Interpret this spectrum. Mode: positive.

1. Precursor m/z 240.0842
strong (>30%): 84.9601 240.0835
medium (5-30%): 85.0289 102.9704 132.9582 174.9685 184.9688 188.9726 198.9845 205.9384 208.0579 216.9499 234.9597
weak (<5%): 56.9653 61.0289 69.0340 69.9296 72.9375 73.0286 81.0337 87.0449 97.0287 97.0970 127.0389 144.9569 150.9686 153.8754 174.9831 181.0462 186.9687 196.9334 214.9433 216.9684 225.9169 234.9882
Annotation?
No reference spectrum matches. No formula scored well. Mass differences fit CH4O to 208.0579. Low-mass fragments fit 85.0289 C4H5O2+, 69.0340 C4H5O+. RT 0.3 min.

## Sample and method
MS platform: Q Exactive Plus
Run details: material: backyard soil; extract: methanol/dichloromethane/ethyl acetate/acetonitrile 1:1:1:1; state: OK; setting: city: Oklahoma City; method: C18 reverse phase, positive mode, Q Exactive Plus
Project: Universtiy of Oklahoma USA soils 2019
